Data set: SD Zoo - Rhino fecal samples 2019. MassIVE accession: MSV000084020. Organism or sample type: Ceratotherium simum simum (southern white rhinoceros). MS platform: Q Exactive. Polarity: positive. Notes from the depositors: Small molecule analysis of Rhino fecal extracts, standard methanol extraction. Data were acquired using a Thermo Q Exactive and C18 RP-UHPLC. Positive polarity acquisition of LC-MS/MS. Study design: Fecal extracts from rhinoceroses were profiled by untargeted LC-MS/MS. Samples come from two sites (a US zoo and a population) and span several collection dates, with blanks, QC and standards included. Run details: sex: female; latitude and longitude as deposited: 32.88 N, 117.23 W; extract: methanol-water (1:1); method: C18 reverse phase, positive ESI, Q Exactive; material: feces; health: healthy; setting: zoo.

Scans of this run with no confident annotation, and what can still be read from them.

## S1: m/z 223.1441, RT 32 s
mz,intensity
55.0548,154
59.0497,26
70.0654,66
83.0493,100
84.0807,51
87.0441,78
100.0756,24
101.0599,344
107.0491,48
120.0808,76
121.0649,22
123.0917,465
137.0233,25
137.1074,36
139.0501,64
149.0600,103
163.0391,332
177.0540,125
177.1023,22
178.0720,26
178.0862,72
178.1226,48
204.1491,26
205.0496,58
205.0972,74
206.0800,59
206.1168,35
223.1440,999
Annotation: Ion formula probably C12H19N2O2+. This scan alone may not settle the call.
Assigned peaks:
223.1440 precursor
206.1168 C12H16NO2+ loss of NH3
178.1226 C11H16NO+ loss of CH3NO
178.0862 C10H12NO2+ loss of C2H7N
177.1023 C10H13N2O+ loss of C2H6O
149.0600 C9H9O2+ loss of C3H10N2
139.0501 C6H7N2O2+ loss of C6H12
137.1074 C8H13N2+ loss of C4H6O2
123.0917 C7H11N2+
121.0649 C8H9O+
120.0808 C8H10N+
107.0491 C7H7O+
101.0599 C5H9O2+
100.0756 C5H10NO+
87.0441 C4H7O2+
84.0807 C5H10N+
83.0493 C5H7O+
70.0654 C4H8N+
59.0497 C3H7O+
55.0548 C4H7+

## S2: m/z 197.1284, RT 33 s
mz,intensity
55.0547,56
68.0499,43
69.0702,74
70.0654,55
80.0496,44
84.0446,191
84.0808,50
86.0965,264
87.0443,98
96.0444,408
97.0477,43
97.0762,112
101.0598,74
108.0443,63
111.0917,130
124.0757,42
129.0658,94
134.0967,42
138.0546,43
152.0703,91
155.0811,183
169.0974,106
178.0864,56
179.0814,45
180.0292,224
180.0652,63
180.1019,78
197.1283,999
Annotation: C10H17N2O2+; most likely C10H16N2O2 as [M+H]+. No structure assigned.
Structure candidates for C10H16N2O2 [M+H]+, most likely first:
Fasoracetam, O=C1CCC(C(=O)N2CCCCC2)N1: 35%
none of these: 65%
Assigned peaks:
197.1283 precursor
180.1019 C10H14NO2+ loss of NH3
169.0974 C8H13N2O2+ loss of C2H4
155.0811 C7H11N2O2+ loss of C3H6
152.0703 C8H10NO2+ loss of C2H7N
138.0546 C7H8NO2+ loss of C3H9N
134.0967 C9H12N+ loss of CH5NO2
129.0658 C5H9N2O2+ loss of C5H8
124.0757 C7H10NO+ loss of C3H7NO
111.0917 C6H11N2+ loss of C4H6O2
108.0443 C6H6NO+ loss of C4H11NO
101.0598 C5H9O2+ loss of C5H8N2
97.0762 C5H9N2+
96.0444 C5H6NO+
87.0443 C4H7O2+
86.0965 C5H12N+
84.0808 C5H10N+
84.0446 C4H6NO+
80.0496 C5H6N+
70.0654 C4H8N+
69.0702 C5H9+
68.0499 C4H6N+
55.0547 C4H7+

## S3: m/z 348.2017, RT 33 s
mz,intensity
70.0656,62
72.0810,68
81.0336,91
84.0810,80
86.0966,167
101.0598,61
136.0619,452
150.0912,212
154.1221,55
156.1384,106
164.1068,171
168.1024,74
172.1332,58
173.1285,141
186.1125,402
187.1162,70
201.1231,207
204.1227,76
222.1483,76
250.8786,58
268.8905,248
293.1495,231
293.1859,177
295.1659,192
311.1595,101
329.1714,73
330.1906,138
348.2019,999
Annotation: Precursor loses H2O to 330.1906. Fragments with one fitting formula: 173.1285 C8H17N2O2+, 172.1332 C9H18NO2+, 168.1024 C9H14NO2+, 156.1384 C9H18NO+, 136.0619 C5H6N5+, 101.0598 C5H9O2+, 86.0966 C5H12N+, 84.0810 C5H10N+, 81.0336 C5H5O+, 72.0810 C4H10N+, 70.0656 C4H8N+. Formula: undetermined. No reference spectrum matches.

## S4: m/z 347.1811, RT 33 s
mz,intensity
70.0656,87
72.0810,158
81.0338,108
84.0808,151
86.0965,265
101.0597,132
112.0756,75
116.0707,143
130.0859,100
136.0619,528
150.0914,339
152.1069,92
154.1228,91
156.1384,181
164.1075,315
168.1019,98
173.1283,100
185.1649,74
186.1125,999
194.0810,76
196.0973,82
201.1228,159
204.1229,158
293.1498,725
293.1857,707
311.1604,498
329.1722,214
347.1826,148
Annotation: C15H27N2O7+; most likely C15H26N2O7 as [M+H]+. No structure assigned.
Assigned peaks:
347.1826 precursor
311.1604 C15H23N2O5+ loss of 2 H2O
293.1498 C15H21N2O4+ loss of 3 H2O
204.1229 C9H18NO4+
201.1228 C9H17N2O3+
196.0973 C10H14NO3+
186.1125 C9H16NO3+
185.1649 C10H21N2O+
173.1283 C8H17N2O2+
168.1019 C9H14NO2+
164.1075 C10H14NO+
156.1384 C9H18NO+
154.1228 C9H16NO+
152.1069 C9H14NO+
150.0914 C9H12NO+
130.0859 C6H12NO2+
116.0707 C5H10NO2+
112.0756 C6H10NO+
101.0597 C5H9O2+
86.0965 C5H12N+
84.0808 C5H10N+
81.0338 C5H5O+
72.0810 C4H10N+
70.0656 C4H8N+

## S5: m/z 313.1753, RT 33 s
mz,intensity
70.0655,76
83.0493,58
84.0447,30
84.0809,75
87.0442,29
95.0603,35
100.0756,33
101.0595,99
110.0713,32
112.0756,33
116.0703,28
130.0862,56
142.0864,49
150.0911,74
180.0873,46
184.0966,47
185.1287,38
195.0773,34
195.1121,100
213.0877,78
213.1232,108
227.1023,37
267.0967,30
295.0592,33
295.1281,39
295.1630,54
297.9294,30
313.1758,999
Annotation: Ion formula probably C15H25N2O5+.
Assigned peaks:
313.1758 precursor
227.1023 C10H15N2O4+ loss of C5H10O
213.1232 C10H17N2O3+
213.0877 C9H13N2O4+
195.1121 C10H15N2O2+
195.0773 C9H11N2O3+
185.1287 C9H17N2O2+
184.0966 C9H14NO3+
180.0873 C6H14NO5+
150.0911 C9H12NO+
142.0864 C7H12NO2+
130.0862 C6H12NO2+
116.0703 C5H10NO2+
112.0756 C6H10NO+
101.0595 C5H9O2+
100.0756 C5H10NO+
95.0603 C5H7N2+
87.0442 C4H7O2+
84.0809 C5H10N+
84.0447 C4H6NO+
83.0493 C5H7O+
70.0655 C4H8N+

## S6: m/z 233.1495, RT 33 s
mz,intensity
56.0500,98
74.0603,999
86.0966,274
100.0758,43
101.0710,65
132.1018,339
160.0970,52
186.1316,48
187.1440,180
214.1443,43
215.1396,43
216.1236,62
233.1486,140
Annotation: C10H21N2O4+; most likely C10H20N2O4 as [M+H]+. No structure assigned.
Structure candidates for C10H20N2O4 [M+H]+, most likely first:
Threonylleucine, CC(C)CC(NC(=O)C(N)C(C)O)C(=O)O: 30%
Thr-Ile, CCC(C)C(NC(=O)C(N)C(C)O)C(=O)O: 10%
none of these: 60%
Assigned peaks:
233.1486 precursor
216.1236 C10H18NO4+ loss of NH3
215.1396 C10H19N2O3+ loss of H2O
187.1440 C9H19N2O2+ loss of CH2O2
160.0970 C7H14NO3+ loss of C3H7NO
132.1018 C6H14NO2+
101.0710 C4H9N2O+
100.0758 C5H10NO+
86.0966 C5H12N+
74.0603 C3H8NO+
56.0500 C3H6N+

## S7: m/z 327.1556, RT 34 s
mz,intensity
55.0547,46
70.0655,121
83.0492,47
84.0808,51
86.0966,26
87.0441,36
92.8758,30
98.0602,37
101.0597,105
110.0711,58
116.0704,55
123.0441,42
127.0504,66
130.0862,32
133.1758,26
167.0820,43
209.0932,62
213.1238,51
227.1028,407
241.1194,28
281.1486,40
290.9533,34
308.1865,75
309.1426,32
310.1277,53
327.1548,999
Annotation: Ion formula C15H23N2O6+; adduct and structure open. This scan alone may not settle the call.
Assigned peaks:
327.1548 precursor
310.1277 C15H20NO6+ loss of NH3
227.1028 C10H15N2O4+
213.1238 C10H17N2O3+
167.0820 C8H11N2O2+
130.0862 C6H12NO2+
127.0504 C5H7N2O2+
123.0441 C7H7O2+
116.0704 C5H10NO2+
101.0597 C5H9O2+
98.0602 C5H8NO+
87.0441 C4H7O2+
86.0966 C5H12N+
84.0808 C5H10N+
83.0492 C5H7O+
70.0655 C4H8N+
55.0547 C4H7+

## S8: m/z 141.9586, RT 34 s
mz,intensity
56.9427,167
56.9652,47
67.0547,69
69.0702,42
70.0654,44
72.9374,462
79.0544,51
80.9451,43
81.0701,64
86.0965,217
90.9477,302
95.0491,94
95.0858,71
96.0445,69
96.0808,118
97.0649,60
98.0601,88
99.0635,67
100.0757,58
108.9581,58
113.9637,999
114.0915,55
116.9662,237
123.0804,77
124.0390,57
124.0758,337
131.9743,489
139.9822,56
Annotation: Reads as inorganic or metal-containing ion.

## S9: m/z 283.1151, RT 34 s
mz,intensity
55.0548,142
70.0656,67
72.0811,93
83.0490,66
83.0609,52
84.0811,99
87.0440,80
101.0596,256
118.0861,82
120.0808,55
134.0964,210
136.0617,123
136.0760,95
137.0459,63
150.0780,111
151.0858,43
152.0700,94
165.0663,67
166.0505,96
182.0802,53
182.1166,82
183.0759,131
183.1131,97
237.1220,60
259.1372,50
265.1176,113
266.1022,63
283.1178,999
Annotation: Fragments with one fitting formula: 137.0459 C5H5N4O+, 136.0760 C8H10NO+, 136.0617 C5H6N5+, 134.0964 C9H12N+, 120.0808 C8H10N+, 118.0861 C5H12NO2+, 101.0596 C5H9O2+, 87.0440 C4H7O2+, 84.0811 C5H10N+, 83.0609 C4H7N2+, 83.0490 C5H7O+, 72.0811 C4H10N+, 70.0656 C4H8N+. Formula: undetermined. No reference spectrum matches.

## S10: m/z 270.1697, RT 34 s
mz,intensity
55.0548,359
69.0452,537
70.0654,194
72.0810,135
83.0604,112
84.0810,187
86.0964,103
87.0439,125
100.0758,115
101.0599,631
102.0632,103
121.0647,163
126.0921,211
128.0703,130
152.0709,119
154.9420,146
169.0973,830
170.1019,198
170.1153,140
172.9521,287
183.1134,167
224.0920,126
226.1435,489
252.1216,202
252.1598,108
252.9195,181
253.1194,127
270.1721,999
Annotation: Ion formula probably C14H24NO4+. This scan alone may not settle the call.

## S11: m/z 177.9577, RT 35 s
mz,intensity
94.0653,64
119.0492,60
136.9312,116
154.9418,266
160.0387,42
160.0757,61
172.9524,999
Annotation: Reads as inorganic or metal-containing ion.

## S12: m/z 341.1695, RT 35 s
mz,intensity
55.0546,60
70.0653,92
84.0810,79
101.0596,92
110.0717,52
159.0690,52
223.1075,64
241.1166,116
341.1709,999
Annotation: Ion formula probably C16H25N2O6+. This scan alone may not settle the call.
Structure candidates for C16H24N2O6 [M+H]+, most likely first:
Pirisudanol, Cc1ncc(COC(=O)CCC(=O)OCCN(C)C)c(CO)c1O: 15%
none of these: 85%
Assigned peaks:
341.1709 precursor
223.1075 C11H15N2O3+
101.0596 C5H9O2+
84.0810 C5H10N+
70.0653 C4H8N+
55.0546 C4H7+

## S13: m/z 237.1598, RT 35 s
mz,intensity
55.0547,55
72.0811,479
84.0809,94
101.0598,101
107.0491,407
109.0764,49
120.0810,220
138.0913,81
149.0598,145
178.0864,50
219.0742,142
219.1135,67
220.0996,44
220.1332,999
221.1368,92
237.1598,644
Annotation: [M+H]+ of C13H20N2O2; best candidate, uncertain: N-(4-aminobutyl)-3-(4-hydroxyphenyl)propanimidic acid, NCCCCNC(=O)CCc1ccc(O)cc1.
Structure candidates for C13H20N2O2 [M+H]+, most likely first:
N-(4-aminobutyl)-3-(4-hydroxyphenyl)propanimidic acid, NCCCCNC(=O)CCc1ccc(O)cc1: 60%
N-(4-aminobutyl)-3-(2-hydroxyphenyl)propanamide, NCCCCNC(=O)CCc1ccccc1O: 4%
none of these: 36%
Assigned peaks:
237.1598 precursor
220.1332 C13H18NO2+ loss of NH3
178.0864 C10H12NO2+ loss of C3H9N
149.0598 C9H9O2+ loss of C4H12N2
138.0913 C8H12NO+ loss of C5H9NO
120.0810 C8H10N+
109.0764 C6H9N2+
107.0491 C7H7O+
101.0598 C5H9O2+
84.0809 C5H10N+
72.0811 C4H10N+
55.0547 C4H7+

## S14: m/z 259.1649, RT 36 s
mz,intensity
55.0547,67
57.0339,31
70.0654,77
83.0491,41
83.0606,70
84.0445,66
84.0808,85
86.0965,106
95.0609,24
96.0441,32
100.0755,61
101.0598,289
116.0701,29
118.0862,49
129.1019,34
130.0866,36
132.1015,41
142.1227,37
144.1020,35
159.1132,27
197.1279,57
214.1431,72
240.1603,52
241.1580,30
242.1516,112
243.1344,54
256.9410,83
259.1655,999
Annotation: Ion formula probably C12H23N2O4+.
Assigned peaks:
259.1655 precursor
243.1344 C11H19N2O4+ loss of CH4
214.1431 C11H20NO3+ loss of CH3NO
197.1279 C10H17N2O2+ loss of C2H6O2
159.1132 C7H15N2O2+
144.1020 C7H14NO2+
142.1227 C8H16NO+
132.1015 C6H14NO2+
130.0866 C6H12NO2+
129.1019 C6H13N2O+
118.0862 C5H12NO2+
116.0701 C5H10NO2+
101.0598 C5H9O2+
100.0755 C5H10NO+
96.0441 C5H6NO+
95.0609 C5H7N2+
86.0965 C5H12N+
84.0808 C5H10N+
84.0445 C4H6NO+
83.0606 C4H7N2+
83.0491 C5H7O+
70.0654 C4H8N+
57.0339 C3H5O+
55.0547 C4H7+

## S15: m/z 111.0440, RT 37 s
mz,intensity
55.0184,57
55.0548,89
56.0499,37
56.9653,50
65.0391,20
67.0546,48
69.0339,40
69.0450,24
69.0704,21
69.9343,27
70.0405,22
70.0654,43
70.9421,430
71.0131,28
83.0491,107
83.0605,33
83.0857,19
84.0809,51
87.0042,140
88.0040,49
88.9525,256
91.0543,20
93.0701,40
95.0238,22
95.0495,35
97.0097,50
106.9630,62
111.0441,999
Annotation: Precursor loses CO to 83.0491, CO2 to 67.0546. Fragments with one fitting formula: 95.0495 C6H7O+, 95.0238 C4H3N2O+, 83.0491 C5H7O+, 71.0131 C3H3O2+, 70.0405 C2H4N3+, 69.0450 C3H5N2+, 69.0339 C4H5O+, 67.0546 C5H7+, 55.0184 C3H3O+. Formula: undetermined. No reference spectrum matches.

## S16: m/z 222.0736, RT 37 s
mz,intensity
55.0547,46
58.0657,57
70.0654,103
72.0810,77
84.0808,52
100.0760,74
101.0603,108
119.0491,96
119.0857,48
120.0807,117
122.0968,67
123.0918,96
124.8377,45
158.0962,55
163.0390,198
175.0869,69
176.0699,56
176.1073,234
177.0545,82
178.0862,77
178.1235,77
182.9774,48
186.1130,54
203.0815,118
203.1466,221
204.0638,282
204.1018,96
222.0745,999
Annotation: Ion formula probably C9H13NNaO4+. This scan alone may not settle the call.

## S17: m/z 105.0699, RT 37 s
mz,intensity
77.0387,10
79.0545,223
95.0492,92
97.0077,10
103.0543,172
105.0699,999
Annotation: Ion formula C8H9+; adduct and structure open.

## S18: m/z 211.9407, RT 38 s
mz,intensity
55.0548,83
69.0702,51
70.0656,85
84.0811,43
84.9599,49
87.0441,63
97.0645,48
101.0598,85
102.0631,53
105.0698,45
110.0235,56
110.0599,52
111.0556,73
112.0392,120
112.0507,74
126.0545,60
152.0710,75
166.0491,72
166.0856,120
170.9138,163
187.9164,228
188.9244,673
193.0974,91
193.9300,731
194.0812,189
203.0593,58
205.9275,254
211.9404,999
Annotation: Reads as inorganic or metal-containing ion.

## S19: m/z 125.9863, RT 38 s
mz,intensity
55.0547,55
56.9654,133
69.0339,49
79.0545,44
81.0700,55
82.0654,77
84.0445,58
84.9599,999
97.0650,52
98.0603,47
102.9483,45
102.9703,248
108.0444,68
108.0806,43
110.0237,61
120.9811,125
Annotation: Reads as calcium adduct ion (CaC3H4NO2+).
